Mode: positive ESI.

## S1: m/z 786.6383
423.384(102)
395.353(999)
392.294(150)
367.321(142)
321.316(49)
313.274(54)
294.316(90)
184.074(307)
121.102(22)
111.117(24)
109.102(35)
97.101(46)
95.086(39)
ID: Tentatively the lipid PE O-40:2 (C45H88NO7P, [M+H]+). Retention 24.9 min.
Annotated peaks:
  423.384 C27H51O3+
  395.353 C25H47O3+
  392.294 C20H43NO4P+
  367.321 C23H43O3+
  321.316 C22H41O+
  313.274 C19H37O3+
  294.316 C20H40N+
  184.074 C5H15NO4P+
  97.101 C7H13+

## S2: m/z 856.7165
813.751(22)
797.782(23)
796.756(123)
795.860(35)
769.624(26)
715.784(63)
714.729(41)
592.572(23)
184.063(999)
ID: Ion formula probably C50H99NO7P+. A better scan would help confirm this. Much of the strong signal is not assigned to this ion. Retention 24.9 min.

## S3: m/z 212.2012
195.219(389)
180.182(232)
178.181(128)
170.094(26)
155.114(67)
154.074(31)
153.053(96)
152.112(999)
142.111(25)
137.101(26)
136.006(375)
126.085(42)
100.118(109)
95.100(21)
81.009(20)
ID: Ion formula probably C13H26NO+. Much of the strong signal is not assigned to this ion. Retention 25.0 min.

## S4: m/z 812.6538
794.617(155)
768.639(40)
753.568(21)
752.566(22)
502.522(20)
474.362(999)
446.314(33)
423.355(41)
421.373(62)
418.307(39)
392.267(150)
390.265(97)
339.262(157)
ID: The ion is C47H91NO7P+. A better scan would help confirm this. Much of the strong signal is not assigned to this ion. Retention 25.0 min.

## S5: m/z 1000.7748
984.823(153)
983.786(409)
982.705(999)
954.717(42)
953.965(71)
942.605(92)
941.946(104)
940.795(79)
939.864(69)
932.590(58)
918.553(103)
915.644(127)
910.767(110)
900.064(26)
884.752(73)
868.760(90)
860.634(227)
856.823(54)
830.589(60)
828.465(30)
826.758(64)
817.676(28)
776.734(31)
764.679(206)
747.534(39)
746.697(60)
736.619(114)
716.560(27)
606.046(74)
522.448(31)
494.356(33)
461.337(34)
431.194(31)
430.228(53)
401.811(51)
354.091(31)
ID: Ion formula probably C60H107NO8P+. A better scan would help confirm this. Retention 25.0 min.

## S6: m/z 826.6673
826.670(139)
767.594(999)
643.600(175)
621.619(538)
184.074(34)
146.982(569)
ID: C46H94NNaO7P+; most likely C46H94NO7P as [M+Na]+. No structure assigned. Likely class: Glycerophospholipids. Retention 25.0 min.
Annotated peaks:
  826.670 precursor
  767.594 C43H85NaO7P+
  643.600 C41H80NaO3+
  621.619 C41H81O3+
  146.982 C2H5NaO4P+

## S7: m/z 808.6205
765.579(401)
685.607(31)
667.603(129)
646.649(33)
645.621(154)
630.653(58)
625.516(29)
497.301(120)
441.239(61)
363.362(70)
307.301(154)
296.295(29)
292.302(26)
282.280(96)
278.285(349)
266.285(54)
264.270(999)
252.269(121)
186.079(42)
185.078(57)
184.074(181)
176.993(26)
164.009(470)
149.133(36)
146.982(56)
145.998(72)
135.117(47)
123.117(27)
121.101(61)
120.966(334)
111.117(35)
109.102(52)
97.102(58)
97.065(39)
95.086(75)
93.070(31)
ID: Ion formula probably C47H87NO7P+. A better scan would help confirm this. Retention 25.0 min.
Annotated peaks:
  765.579 C45H82O7P+
  667.603 C45H79O3+
  645.621 C43H81O3+
  363.362 C25H47O+
  307.301 C21H39O+
  282.280 C18H36NO+
  278.285 C19H36N+
  266.285 C18H36N+
  264.270 C18H34N+
  252.269 C17H34N+
  184.074 C5H15NO4P+
  135.117 C10H15+
  121.101 C9H13+
  109.102 C8H13+
  97.102 C7H13+
  95.086 C7H11+

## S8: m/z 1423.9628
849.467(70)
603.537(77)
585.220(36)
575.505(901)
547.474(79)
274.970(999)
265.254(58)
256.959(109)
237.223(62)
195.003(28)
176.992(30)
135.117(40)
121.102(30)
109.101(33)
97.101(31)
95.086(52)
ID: Tentatively the lipid CL 68:4 (C77H142O17P2, [M+Na]+). Retention 25.1 min.
Annotated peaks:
  274.970 C3H10NaO9P2+
  265.254 C18H33O+
  256.959 C3H8NaO8P2+
  237.223 C16H29O+
  135.117 C10H15+
  95.086 C7H11+

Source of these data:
Organism: Homo sapiens
Acquired on: LTQ Orbitrap Velos
Sample metadata: time: 48 h; material: cells; treatment: viral protein orf8 plasmid; strain: HEK293T
Project: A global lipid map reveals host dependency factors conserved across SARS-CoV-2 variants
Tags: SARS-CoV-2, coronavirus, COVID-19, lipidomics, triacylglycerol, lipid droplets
